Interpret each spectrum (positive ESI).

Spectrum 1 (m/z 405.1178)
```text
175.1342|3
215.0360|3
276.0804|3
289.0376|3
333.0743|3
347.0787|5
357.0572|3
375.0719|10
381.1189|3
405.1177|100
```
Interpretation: Best ion formula, uncertain: C20H21O9+. Observed at 359 s.

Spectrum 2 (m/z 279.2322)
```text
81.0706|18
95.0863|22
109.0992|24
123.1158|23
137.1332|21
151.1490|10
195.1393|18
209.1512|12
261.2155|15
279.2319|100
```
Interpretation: Peaks explained: 123.1158 C9H15+, 95.0863 C7H11+. Ion formula C18H31O2+; adduct and structure open. Observed at 438 s.

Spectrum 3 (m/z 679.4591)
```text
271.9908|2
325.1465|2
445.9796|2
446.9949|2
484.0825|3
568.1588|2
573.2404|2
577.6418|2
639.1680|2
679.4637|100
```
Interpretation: Best ion formula, uncertain: C33H68NaO12+. This ion alone may not settle the call. Observed at 382 s.

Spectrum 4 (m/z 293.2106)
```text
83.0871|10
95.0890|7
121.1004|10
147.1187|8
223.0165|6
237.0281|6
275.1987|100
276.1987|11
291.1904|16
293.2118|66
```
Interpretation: Losses from the precursor: H2O to 275.1987. Likely formula C18H28O3 ([M+H]+, ion C18H29O3+). Observed at 390 s.

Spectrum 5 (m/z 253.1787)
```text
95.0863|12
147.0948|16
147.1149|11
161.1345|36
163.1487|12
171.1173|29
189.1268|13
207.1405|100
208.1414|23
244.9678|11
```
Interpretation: Main product ions: 189.1268 C13H17O+, 171.1173 C13H15+, 163.1487 C12H19+, 147.1149 C11H15+, 95.0863 C7H11+. Best ion formula, uncertain: C15H25O3+. Some main peaks are unassigned, so the spectrum may be mixed. Observed at 429 s.

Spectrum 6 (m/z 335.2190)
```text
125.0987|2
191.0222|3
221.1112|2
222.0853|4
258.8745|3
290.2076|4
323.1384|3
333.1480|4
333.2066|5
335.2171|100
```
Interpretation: Best ion formula, uncertain: C18H32NaO4+. A better scan would help confirm this. Observed at 375 s.

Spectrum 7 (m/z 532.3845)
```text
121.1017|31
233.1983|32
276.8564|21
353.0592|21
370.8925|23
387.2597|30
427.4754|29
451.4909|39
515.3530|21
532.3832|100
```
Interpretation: Losses from the precursor: NH3 to 515.3530. Ion formula C28H54NO8+; adduct and structure open. A better scan would help confirm this. Some main peaks are unassigned, so the spectrum may be mixed. Observed at 455 s.

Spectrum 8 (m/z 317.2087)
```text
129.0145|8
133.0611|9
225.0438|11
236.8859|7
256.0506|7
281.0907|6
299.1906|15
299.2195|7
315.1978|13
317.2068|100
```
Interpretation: Best ion formula, uncertain: C20H29O3+. A better scan would help confirm this. Observed at 411 s.

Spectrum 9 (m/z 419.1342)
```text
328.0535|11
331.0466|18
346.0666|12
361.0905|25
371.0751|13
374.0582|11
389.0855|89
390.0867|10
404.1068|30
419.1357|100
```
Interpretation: Fragments: 389.0855 C19H17O9+, 371.0751 C19H15O8+, 361.0905 C18H17O8+, 331.0466 C16H11O8+. [M+H]+ of C21H22O9; probably COc1ccc(-c2oc3c(OC)c(OC)c(OC)c(O)c3c(=O)c2OC)cc1OC or a near isomer. Observed at 342 s.
Possible structures for C21H22O9 [M+H]+ (probability): 7-Hydroxy-3,3',4',5,6,8-hexamethoxyflavone, COc1ccc(-c2oc3c(OC)c(O)c(OC)c(OC)c3c(=O)c2OC)cc1OC (7%); COc1ccc(-c2oc3c(OC)c(OC)c(OC)c(O)c3c(=O)c2OC)cc1OC (3%); none of these (90%)

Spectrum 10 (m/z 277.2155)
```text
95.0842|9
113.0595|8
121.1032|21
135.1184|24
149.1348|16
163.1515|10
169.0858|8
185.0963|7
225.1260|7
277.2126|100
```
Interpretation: Best ion formula, uncertain: C18H29O2+. Observed at 410 s.

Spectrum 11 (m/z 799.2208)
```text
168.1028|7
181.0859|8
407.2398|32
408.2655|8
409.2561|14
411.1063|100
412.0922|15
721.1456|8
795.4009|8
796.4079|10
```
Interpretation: Ion formula C40H40NaO16+; adduct and structure open. A better scan would help confirm this. Observed at 364 s.

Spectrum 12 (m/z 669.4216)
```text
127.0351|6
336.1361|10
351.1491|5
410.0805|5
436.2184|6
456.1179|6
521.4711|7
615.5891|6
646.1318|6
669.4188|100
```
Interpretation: Best ion formula, uncertain: C34H62NaO11+. This ion alone may not settle the call. Observed at 455 s.

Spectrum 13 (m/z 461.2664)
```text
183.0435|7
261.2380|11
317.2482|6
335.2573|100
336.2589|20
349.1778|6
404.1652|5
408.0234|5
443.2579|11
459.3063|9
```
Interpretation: Best ion formula, uncertain: C23H42O7P+. Likely class: Glycerophospholipids. Observed at 358 s.
Possible structures for C23H41O7P [M+H]+ (probability): CCC=CCC=CCC=CCCCCCCCC(=O)OCC(O)COP(=O)(O)OCC (30%); CCCCCC=CCC=CCC=CCCCCC(=O)OCC(O)COP(=O)(O)OCC (30%); none of these (40%)

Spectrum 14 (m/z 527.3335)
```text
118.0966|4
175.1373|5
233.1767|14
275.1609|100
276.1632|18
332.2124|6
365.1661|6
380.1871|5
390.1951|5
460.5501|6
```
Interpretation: Ion formula C30H48NaO6+; adduct and structure open. A better scan would help confirm this. Observed at 429 s.

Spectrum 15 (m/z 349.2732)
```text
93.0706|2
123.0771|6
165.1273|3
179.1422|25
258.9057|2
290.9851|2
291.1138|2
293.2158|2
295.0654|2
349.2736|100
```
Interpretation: Best ion formula, uncertain: C22H37O3+. Observed at 500 s.
Possible structures for C22H36O3 [M+H]+ (probability): 12,15-Epoxy-13,14-dimethyleicosa-10,12,14-trienoic acid, CCCCCc1oc(C=CCCCCCCCCC(=O)O)c(C)c1C (14%); CCCC=Cc1oc(CCCCCCCCCCC(=O)O)c(C)c1C (8%); C=CC(=O)CCC1(C)C(C)CCC(C)(C)C1(C)CCOC(=O)C(=C)C (4%); none of these (74%)

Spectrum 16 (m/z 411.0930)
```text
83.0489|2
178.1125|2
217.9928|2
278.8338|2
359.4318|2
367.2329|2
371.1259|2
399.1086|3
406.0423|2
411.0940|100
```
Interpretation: Best ion formula, uncertain: C20H15F3N2NaO3+. This ion alone may not settle the call. Observed at 479 s.

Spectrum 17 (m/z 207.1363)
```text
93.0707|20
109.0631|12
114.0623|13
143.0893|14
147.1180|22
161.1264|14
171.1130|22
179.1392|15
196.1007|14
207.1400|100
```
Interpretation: Formula: undetermined. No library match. Observed at 427 s.

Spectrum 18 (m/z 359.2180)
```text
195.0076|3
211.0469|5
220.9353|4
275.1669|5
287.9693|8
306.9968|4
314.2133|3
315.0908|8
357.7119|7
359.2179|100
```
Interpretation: Best ion formula, uncertain: C22H31O4+. A better scan would help confirm this. Observed at 433 s.

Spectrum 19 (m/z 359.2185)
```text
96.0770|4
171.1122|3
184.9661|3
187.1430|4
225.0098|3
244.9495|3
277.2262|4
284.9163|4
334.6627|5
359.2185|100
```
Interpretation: Best ion formula, uncertain: C20H32NaO4+. A better scan would help confirm this. Observed at 488 s.

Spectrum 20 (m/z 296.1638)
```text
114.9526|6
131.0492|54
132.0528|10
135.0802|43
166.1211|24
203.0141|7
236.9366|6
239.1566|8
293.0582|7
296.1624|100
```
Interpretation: Tentatively Herclavine, COc1ccc(CCN(C)C(=O)C=Cc2ccccc2)cc1 (C19H21NO2, [M+H]+). A better scan would help confirm this. Observed at 345 s.
Possible structures for C19H21NO2 [M+H]+ (probability): Herclavine, COc1ccc(CCN(C)C(=O)C=Cc2ccccc2)cc1 (50%); CC(NC(=O)C=Cc1ccccc1)=C1C(=O)CC2C1C2(C)C (5%); none of these (45%)

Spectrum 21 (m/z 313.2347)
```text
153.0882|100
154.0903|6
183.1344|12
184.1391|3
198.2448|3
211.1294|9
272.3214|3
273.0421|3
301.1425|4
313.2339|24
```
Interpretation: Tentatively Luperox 101, CC(C)(C)OOC(C)(C)CCC(C)(C)OOC(C)(C)C (C16H34O4, [M+Na]+). This ion alone may not settle the call. Observed at 471 s.

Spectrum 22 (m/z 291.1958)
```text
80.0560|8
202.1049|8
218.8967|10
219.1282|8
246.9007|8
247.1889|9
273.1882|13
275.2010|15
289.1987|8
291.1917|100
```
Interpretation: Ion formula C18H27O3+; adduct and structure open. A better scan would help confirm this. Observed at 389 s.

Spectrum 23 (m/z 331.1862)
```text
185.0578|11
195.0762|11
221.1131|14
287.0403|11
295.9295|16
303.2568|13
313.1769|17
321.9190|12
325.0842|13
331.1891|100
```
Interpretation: Losses from the precursor: H2O to 313.1769. Best ion formula, uncertain: C18H28NaO4+. This ion alone may not settle the call. Observed at 418 s.

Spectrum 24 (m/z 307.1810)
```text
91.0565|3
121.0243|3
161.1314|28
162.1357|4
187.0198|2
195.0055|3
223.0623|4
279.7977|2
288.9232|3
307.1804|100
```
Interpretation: Best ion formula, uncertain: C20H23N2O+. Likely class: Diazanaphthalenes. Observed at 495 s.

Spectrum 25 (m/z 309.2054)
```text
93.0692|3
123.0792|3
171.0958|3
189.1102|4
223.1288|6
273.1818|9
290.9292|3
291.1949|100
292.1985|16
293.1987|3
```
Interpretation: Losses from the precursor: H2O to 291.1949. Best ion formula, uncertain: C18H29O4+. Observed at 389 s.

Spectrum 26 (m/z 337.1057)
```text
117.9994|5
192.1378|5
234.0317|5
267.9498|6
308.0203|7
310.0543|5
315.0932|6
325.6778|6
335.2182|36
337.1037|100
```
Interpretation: Best ion formula, uncertain: C18H18NaO5+. This ion alone may not settle the call. Observed at 385 s.

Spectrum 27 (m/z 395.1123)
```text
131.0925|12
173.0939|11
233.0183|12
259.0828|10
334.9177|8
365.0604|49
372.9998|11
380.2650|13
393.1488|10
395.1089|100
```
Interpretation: Likely formula C20H20O7 ([M+Na]+, ion C20H20NaO7+). A better scan would help confirm this. Observed at 343 s.

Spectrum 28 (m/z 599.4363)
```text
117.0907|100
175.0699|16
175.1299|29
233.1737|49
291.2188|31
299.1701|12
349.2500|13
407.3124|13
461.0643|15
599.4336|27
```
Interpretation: Tentatively PPG (10), CC(O)COC(C)COC(C)COC(C)COC(C)COC(C)COC(C)COC(C)COC(C)COC(C)CO (C30H62O11, [M+H]+). Observed at 352 s.

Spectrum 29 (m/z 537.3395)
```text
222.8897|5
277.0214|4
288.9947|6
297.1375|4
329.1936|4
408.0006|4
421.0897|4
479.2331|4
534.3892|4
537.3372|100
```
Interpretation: Best ion formula, uncertain: C28H50NaO8+. This ion alone may not settle the call. Observed at 455 s.

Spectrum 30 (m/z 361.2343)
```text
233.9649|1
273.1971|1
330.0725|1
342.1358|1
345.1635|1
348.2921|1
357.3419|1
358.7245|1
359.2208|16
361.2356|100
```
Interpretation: Best ion formula, uncertain: C20H34NaO4+. A better scan would help confirm this. Observed at 434 s.

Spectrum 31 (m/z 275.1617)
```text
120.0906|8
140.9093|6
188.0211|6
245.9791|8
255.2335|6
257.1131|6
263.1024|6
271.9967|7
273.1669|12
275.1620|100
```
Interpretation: Best ion formula, uncertain: C15H24NaO3+. This ion alone may not settle the call. Observed at 430 s.

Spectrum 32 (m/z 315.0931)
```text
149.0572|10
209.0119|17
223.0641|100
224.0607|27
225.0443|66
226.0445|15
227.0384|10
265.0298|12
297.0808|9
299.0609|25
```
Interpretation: Reads as siloxane background ion. Observed at 397 s.

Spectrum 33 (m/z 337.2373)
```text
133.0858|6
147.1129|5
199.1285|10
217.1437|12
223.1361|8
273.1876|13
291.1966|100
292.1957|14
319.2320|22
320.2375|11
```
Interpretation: Losses from the precursor: C2H6O to 291.1966. Best ion formula, uncertain: C20H33O4+. Observed at 502 s.

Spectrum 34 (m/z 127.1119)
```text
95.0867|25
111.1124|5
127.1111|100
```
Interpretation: Likely formula C8H14O ([M+H]+, ion C8H15O+). A better scan would help confirm this. Observed at 366 s.
Possible structures for C8H14O [M+H]+ (probability): 2-methyl-6-methylidenecyclohexan-1-ol, C=C1CCCC(C)C1O (11%); 6-propan-2-yl-5-oxabicyclo[2.1.1]hexane, CC(C)C1C2CCC1O2 (3%); 4-methoxy-5-methylcyclohexene, COC1CC=CCC1C (3%); none of these (83%)

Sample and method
Organism: Citrus sinensis
Instrument: maXis 4G
Material: leaf
Extract: ethanol (100%)
Study: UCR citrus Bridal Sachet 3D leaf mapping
